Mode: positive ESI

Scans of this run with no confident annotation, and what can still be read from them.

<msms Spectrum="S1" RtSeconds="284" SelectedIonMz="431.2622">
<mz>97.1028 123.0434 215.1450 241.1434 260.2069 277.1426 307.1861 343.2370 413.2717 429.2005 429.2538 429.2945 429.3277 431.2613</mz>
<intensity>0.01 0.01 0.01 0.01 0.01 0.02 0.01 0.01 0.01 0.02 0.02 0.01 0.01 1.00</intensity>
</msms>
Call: Best ion formula, uncertain: C20H40NaO8+. This ion alone may not settle the call.

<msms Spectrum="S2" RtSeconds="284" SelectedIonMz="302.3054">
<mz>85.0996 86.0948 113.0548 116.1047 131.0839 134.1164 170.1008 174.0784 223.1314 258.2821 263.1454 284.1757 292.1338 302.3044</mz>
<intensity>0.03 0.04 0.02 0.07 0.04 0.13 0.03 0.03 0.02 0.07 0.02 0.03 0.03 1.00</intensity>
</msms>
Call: Ion formula C18H40NO2+; adduct and structure open.

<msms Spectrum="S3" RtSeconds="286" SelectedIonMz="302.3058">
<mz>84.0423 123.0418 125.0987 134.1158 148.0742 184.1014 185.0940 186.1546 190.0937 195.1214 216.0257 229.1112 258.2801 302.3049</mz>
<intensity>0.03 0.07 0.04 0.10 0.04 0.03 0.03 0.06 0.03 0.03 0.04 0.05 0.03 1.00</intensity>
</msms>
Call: Best ion formula, uncertain: C18H40NO2+.

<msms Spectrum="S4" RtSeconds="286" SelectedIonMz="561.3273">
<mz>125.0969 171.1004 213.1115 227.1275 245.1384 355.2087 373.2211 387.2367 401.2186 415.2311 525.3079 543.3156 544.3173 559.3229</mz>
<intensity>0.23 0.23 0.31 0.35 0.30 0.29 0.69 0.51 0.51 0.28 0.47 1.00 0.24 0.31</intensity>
<label>"" "C9H15O3+" "C11H17O4+" "C12H19O4+" "C12H21O5+" "C19H31O6+" "C19H33O7+ (C9H16O4 lost)" "C20H35O7+ (C8H14O4 lost)" "" "C21H35O8+ (C7H14O3 lost)" "" "C28H47O10+ (H2O lost)" "" ""</label>
</msms>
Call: Best ion formula, uncertain: C28H49O11+.

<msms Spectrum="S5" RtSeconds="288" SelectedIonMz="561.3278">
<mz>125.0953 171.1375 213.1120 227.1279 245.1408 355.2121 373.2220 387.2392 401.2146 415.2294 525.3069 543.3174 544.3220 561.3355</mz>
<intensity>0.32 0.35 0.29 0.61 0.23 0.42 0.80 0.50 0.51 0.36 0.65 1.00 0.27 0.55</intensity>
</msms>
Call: Tentative formulas, best first: C29H45N4O7+ 0.36. Small ions: 171.1375 C10H19O2+.

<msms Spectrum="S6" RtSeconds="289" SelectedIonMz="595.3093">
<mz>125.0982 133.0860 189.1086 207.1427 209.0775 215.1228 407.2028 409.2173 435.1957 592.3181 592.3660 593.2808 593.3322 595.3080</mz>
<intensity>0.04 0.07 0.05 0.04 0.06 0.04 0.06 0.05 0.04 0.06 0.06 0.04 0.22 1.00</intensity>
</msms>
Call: Best ion formula, uncertain: C29H48NaO11+. This ion alone may not settle the call.

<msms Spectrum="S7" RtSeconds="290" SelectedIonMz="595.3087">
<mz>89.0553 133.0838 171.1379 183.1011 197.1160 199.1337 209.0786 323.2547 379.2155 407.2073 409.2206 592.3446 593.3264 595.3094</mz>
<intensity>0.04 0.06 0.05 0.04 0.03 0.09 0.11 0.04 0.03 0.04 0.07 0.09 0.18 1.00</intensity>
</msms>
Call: Ion formula C29H48NaO11+; adduct and structure open. This ion alone may not settle the call.

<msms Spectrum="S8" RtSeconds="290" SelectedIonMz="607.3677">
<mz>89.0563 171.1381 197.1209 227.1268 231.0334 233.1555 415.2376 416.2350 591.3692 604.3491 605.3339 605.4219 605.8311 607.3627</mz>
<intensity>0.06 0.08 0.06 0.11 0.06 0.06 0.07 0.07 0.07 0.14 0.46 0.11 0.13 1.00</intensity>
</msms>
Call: Best ion formula, uncertain: C28H56NaO12+. This ion alone may not settle the call.

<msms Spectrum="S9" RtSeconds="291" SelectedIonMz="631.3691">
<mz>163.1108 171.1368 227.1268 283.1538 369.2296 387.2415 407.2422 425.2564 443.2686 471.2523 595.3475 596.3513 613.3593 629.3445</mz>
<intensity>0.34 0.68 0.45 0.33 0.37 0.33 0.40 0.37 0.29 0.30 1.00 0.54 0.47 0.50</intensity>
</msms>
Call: Best ion formula, uncertain: C32H55O12+. This scan alone may not settle the call.

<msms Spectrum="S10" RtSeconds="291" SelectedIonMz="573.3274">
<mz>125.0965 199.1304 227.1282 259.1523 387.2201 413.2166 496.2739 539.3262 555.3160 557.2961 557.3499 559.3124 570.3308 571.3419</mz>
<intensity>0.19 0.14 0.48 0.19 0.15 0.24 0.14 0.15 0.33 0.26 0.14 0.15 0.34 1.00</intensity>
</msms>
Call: Mass differences fit H2O to 555.3160.

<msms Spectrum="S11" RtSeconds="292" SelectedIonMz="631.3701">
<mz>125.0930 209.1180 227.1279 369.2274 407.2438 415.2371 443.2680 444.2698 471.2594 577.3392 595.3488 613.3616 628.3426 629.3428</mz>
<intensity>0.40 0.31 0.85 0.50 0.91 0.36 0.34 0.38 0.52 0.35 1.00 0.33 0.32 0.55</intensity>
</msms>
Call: Best ion formula, uncertain: C32H55O12+. This scan alone may not settle the call.

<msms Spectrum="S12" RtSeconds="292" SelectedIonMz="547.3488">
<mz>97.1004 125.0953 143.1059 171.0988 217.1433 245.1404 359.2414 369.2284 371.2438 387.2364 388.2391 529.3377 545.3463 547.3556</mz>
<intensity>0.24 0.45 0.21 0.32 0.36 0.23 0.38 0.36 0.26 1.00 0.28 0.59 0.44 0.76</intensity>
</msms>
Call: Tentative formulas, best first: C29H47N4O6+ 0.43. Mass differences fit H2O to 529.3377. Small ions: 143.1059 C8H15O2+, 97.1004 C7H13+.

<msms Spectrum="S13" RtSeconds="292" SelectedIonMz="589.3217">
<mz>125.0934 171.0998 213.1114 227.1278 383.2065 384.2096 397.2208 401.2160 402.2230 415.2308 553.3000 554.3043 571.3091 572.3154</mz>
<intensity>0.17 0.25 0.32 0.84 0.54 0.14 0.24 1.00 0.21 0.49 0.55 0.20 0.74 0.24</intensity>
<label>"" "" "C11H17O4+" "C12H19O4+" "C20H31O7+" "" "C21H33O7+ (C8H16O5 lost)" "C20H33O8+ (C9H16O4 lost)" "C20H34O8+•" "C21H35O8+ (C8H14O4 lost)" "C29H45O10+ (2 H2O lost)" "" "C29H47O11+ (H2O lost)" ""</label>
</msms>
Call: Best ion formula, uncertain: C29H49O12+.

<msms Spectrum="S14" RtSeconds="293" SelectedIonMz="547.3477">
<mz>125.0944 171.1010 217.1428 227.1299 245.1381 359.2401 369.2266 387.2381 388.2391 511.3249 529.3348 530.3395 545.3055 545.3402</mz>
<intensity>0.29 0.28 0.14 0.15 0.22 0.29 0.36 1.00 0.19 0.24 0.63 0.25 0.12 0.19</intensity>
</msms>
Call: Ion formula C28H51O10+; adduct and structure open. This scan alone may not settle the call.

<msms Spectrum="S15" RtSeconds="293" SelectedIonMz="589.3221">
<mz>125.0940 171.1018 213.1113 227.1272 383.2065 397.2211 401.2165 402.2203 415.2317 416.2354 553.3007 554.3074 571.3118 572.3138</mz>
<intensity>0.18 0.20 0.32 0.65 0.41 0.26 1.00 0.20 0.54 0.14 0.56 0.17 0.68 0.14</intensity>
<label>"" "C9H15O3+" "C11H17O4+" "C12H19O4+" "C20H31O7+" "C21H33O7+ (C8H16O5 lost)" "C20H33O8+ (C9H16O4 lost)" "" "C21H35O8+ (C8H14O4 lost)" "" "C29H45O10+ (2 H2O lost)" "C29H46O10+•" "" ""</label>
</msms>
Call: Best ion formula, uncertain: C29H49O12+.

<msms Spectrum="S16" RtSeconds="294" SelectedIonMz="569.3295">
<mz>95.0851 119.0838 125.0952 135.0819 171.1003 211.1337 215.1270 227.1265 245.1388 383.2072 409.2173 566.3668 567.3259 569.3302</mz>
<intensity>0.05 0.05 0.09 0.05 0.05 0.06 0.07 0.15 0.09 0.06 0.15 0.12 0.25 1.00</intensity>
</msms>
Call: Best ion formula, uncertain: C30H49O10+. This scan alone may not settle the call.

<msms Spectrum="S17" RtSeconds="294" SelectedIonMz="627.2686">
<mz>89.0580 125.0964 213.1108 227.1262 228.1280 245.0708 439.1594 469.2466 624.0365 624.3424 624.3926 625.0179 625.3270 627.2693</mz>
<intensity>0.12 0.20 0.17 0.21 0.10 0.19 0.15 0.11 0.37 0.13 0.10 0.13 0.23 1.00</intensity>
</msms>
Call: Best ion formula, uncertain: C36H39N2O8+. This ion alone may not settle the call.

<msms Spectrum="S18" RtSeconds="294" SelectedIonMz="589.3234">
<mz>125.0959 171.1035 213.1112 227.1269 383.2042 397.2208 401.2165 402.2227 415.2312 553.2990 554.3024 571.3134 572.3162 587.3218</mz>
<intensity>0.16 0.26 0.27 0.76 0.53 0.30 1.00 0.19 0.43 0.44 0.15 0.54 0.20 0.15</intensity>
<label>"C8H13O+" "" "C11H17O4+" "C12H19O4+" "C20H31O7+" "C21H33O7+ (C8H16O5 lost)" "C20H33O8+ (C9H16O4 lost)" "" "C21H35O8+ (C8H14O4 lost)" "C29H45O10+ (2 H2O lost)" "" "" "" ""</label>
</msms>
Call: Best ion formula, uncertain: C29H49O12+.

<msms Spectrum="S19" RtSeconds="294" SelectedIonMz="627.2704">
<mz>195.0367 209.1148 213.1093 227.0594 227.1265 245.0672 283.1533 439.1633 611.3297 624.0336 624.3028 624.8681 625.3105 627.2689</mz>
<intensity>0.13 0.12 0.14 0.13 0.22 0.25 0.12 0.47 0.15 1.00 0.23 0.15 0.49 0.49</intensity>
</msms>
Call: Unassigned.

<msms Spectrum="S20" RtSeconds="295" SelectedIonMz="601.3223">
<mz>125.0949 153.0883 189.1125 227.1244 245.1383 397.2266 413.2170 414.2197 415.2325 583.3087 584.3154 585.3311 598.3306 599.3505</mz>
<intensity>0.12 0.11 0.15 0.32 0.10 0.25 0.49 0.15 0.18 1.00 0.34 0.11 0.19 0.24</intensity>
<label>"C8H13O+" "" "" "" "C12H21O5+" "" "C21H33O8+ (C9H16O4 lost)" "" "C21H35O8+ (C9H14O4 lost)" "C30H47O11+ (H2O lost)" "C30H48O11+•" "" "" ""</label>
</msms>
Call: Best ion formula, uncertain: C30H49O12+. This scan alone may not settle the call.

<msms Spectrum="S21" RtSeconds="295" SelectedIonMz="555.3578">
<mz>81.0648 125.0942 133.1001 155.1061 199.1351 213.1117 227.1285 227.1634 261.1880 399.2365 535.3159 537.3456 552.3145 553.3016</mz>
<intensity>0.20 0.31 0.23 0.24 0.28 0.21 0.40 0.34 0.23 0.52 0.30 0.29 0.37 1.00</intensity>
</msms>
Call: Mass differences fit H2O to 537.3456. Small ions: 155.1061 C9H15O2+, 133.1001 C10H13+.

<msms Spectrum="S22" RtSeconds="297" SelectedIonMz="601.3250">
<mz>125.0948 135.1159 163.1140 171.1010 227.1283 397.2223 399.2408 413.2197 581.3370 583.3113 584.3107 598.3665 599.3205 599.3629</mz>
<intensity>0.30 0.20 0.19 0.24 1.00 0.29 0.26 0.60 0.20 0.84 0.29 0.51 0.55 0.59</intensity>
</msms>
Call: Ion formula C30H49O12+; adduct and structure open. This scan alone may not settle the call.

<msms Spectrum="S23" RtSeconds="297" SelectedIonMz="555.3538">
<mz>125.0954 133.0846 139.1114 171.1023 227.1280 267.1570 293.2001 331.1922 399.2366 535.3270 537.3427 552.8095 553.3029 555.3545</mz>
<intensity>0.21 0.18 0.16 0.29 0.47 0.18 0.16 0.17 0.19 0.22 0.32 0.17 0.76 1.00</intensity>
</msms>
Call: Mass differences fit H2O to 537.3427. Small ions: 139.1114 C9H15O+, 125.0954 C8H13O+.

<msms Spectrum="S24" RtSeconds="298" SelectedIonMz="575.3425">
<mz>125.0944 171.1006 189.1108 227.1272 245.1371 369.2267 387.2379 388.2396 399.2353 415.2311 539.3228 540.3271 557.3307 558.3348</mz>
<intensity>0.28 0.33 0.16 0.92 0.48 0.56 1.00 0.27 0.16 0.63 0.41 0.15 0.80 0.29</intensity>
<label>"" "C9H15O3+" "C9H17O4+" "C12H19O4+" "C12H21O5+" "C20H33O6+" "C20H35O7+ (C9H16O4 lost)" "" "C21H35O7+ (C8H16O4 lost)" "C21H35O8+ (C8H16O3 lost)" "" "" "C29H49O10+ (H2O lost)" ""</label>
</msms>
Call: Best ion formula, uncertain: C29H51O11+.

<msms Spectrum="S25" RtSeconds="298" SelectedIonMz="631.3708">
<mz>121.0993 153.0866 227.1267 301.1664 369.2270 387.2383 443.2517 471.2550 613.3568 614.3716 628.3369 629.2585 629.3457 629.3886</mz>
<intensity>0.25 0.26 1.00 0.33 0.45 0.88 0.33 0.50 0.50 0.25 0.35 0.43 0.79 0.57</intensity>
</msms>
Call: Best ion formula, uncertain: C32H55O12+. This scan alone may not settle the call.

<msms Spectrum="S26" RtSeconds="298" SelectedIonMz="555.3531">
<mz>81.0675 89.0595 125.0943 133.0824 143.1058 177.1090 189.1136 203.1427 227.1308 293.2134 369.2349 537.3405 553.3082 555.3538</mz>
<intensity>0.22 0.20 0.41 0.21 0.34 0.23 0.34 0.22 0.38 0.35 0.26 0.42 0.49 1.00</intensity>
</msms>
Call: Mass differences fit H2O to 537.3405. Small ions: 89.0595 C4H9O2+. Often a marker: 89.0595 (polyethylene glycol unit); isomers are possible.

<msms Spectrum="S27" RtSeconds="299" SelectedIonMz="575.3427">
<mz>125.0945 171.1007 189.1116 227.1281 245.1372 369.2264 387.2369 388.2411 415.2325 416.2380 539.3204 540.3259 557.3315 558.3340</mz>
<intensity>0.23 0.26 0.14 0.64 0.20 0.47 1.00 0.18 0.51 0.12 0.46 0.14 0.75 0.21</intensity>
<label>"" "C9H15O3+" "C9H17O4+" "" "C12H21O5+" "C20H33O6+" "C20H35O7+ (C9H16O4 lost)" "" "C21H35O8+ (C8H16O3 lost)" "" "C29H47O9+ (2 H2O lost)" "" "C29H49O10+ (H2O lost)" ""</label>
</msms>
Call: Best ion formula, uncertain: C29H51O11+.

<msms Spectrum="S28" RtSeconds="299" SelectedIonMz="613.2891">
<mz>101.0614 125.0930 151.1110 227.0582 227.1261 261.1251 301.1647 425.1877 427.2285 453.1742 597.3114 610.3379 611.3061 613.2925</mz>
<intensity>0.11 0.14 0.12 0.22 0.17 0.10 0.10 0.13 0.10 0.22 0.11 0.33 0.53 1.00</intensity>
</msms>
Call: Small ions: 151.1110 C10H15O+.

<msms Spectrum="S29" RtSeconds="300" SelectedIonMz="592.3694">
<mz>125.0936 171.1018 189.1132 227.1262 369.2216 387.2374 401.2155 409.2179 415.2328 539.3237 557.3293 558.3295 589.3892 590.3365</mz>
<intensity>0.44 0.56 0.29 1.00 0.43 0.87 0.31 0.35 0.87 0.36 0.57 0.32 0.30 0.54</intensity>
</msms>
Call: Ion formula C29H54NO11+; adduct and structure open.
